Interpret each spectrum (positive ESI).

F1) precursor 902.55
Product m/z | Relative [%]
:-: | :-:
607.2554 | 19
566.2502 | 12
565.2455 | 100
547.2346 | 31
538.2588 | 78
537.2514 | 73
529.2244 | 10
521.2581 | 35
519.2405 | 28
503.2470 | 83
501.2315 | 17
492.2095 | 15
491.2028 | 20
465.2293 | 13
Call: [M+H]+ of C55H72N4O7; a weak lead is C=Cc1c(C)c2cc3nc(c4c5[nH]c(cc6nc(cc1[nH]2)C(C=O)=C6CC)c(C)c5C(=O)C4(O)C(=O)OC)C(CCC(=O)OCC=C(C)CCCC(C)CCCC(C)CCCC(C)C)C3C or something close to it. What was isolated is the M+1 isotope of that ion. Estimated probability 0.50. Retention time: 9.5 min.

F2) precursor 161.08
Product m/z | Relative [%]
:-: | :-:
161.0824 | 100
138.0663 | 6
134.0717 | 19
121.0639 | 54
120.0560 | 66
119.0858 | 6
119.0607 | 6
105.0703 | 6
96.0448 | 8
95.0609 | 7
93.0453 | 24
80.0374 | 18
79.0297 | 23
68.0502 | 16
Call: Fragments with one fitting formula: 96.0448 C5H6NO+, 95.0609 C5H7N2+, 93.0453 C5H5N2+, 79.0297 C4H3N2+, 68.0502 C4H6N+. Retention time: 9.5 min.

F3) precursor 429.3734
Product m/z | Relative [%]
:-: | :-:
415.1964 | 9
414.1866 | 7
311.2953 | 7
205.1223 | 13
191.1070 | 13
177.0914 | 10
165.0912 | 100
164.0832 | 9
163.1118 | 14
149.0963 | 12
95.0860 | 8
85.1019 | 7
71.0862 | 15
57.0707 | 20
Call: Fragments with one fitting formula: 163.1118 C11H15O+, 149.0963 C10H13O+, 95.0860 C7H11+, 85.1019 C6H13+, 71.0862 C5H11+. Retention time: 9.5 min.

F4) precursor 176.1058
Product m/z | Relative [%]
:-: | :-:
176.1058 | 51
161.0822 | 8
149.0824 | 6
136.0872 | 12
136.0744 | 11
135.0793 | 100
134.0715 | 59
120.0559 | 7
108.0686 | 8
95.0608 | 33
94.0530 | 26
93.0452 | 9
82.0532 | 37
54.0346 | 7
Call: Fragments with one fitting formula: 161.0822 C8H9N4+, 149.0824 C7H9N4+, 136.0872 C7H10N3+, 134.0715 C7H8N3+, 120.0559 C6H6N3+. Retention time: 9.5 min.

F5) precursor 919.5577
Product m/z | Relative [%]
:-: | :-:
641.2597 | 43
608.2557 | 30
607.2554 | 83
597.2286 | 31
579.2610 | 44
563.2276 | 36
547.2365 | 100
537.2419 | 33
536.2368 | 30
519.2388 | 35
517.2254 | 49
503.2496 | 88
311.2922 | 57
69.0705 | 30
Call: Fragments with one fitting formula: 69.0705 C5H9+. Retention time: 9.5 min.

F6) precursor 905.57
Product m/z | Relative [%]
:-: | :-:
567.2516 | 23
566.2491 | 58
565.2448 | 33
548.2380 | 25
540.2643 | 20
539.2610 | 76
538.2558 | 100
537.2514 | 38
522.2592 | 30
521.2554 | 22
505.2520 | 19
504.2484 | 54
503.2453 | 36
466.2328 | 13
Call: [M+H]+ of C55H74N4O7; a weak lead is C=Cc1c(C)c2cc3nc(c4c5nc(cc6[nH]c(cc1[nH]2)c(C)c6CC)C(C)=C5C(=O)OC4(O)C(=O)OC)C(CCC(=O)OCC=C(C)CCCC(C)CCCC(C)CCCC(C)C)C3C or something close to it. Likely class: Tetrapyrroles and derivatives. What was isolated is the M+2 isotope of that ion. Estimated probability 0.54. Retention time: 9.5 min.

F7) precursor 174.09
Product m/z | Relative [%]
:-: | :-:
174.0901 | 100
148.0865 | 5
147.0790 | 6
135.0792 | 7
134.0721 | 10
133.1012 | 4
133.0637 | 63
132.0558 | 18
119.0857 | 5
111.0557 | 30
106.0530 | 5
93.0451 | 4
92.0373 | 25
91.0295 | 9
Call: Fragments with one fitting formula: 132.0558 C7H6N3+, 119.0857 C9H11+. Retention time: 9.5 min.

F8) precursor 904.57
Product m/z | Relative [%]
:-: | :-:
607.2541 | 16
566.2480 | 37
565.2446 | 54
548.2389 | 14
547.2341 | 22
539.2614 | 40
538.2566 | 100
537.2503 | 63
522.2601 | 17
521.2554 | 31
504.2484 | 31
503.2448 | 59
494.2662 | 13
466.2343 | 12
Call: [M+H]+ of C55H74N4O7; a weak lead is C=Cc1c(C)c2cc3nc(c4c5nc(cc6[nH]c(cc1[nH]2)c(C)c6CC)C(C)=C5C(=O)OC4(O)C(=O)OC)C(CCC(=O)OCC=C(C)CCCC(C)CCCC(C)CCCC(C)C)C3C or something close to it. Likely class: Tetrapyrroles and derivatives. What was isolated is the M+1 isotope of that ion. Estimated probability 0.51. Retention time: 9.5 min.

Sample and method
Organism: Euphorbiaceae
MS platform: Q-Exactive Plus
Preparation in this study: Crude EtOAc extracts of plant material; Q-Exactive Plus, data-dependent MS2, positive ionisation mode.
Method: Q-Exactive Plus, ddMS2, positive mode
Extract: ethyl acetate
Setting: New Caledonia
Material: plant crude extract
Dataset: New Caledonian Euphorbiaceae part1
Keywords: euphorbiaceae, new-caledonia
